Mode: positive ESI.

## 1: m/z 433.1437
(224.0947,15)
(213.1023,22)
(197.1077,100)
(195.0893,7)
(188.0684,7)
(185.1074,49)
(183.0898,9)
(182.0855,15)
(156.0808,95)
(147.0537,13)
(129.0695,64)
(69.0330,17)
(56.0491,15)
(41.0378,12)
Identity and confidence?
Low-mass fragments fit 156.0808 C11H10N+, 129.0695 C10H9+, 56.0491 C3H6N+, 41.0378 C3H5+. It comes off at 5.9 min.

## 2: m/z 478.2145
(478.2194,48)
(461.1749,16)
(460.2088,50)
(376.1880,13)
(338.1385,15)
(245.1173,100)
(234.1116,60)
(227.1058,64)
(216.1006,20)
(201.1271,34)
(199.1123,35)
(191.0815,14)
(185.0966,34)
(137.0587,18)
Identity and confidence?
Unassigned. It comes off at 5.9 min.

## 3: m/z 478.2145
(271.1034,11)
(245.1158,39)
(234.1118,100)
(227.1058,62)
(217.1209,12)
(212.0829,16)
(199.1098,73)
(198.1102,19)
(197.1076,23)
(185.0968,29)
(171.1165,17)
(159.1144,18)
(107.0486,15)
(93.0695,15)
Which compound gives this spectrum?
Low-mass fragments fit 171.1165 C13H15+, 93.0695 C7H9+. It comes off at 5.9 min.

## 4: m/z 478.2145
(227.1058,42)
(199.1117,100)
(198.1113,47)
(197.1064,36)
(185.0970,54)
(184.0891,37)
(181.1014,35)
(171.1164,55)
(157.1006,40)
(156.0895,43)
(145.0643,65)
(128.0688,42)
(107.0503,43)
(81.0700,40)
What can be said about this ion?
Low-mass fragments fit 171.1164 C13H15+, 157.1006 C12H13+, 81.0700 C6H9+. It comes off at 5.9 min.

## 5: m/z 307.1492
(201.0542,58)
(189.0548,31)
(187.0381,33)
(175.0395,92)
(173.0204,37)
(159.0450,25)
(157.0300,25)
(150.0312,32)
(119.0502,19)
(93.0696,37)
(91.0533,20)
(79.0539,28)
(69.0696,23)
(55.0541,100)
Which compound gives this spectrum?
Low-mass fragments fit 93.0696 C7H9+, 79.0539 C6H7+, 69.0696 C5H9+, 55.0541 C4H7+. It comes off at 5.9 min.

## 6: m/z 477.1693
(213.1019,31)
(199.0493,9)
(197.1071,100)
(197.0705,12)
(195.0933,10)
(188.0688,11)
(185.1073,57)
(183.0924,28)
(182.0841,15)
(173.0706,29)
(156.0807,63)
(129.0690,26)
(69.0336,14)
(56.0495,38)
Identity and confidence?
Likely calcium adduct ion: CaC13H33N4O12+. It comes off at 5.9 min.

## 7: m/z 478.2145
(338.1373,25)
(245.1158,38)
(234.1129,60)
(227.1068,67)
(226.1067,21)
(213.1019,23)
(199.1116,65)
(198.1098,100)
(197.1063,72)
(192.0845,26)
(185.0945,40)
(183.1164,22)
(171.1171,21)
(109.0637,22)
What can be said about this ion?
Likely calcium adduct ion: CaC14H38N4O11+. It comes off at 5.9 min.

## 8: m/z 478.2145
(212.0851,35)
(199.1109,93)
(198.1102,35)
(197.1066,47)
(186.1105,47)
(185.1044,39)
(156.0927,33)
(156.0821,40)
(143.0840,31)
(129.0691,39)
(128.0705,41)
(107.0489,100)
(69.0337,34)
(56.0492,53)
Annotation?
Low-mass fragments fit 129.0691 C10H9+, 69.0337 C4H5O+, 56.0492 C3H6N+. It comes off at 5.9 min.

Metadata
Organism: Penicillium atrosanguineum
Instrument: 6545 Q-TOF LC/MS
Preparation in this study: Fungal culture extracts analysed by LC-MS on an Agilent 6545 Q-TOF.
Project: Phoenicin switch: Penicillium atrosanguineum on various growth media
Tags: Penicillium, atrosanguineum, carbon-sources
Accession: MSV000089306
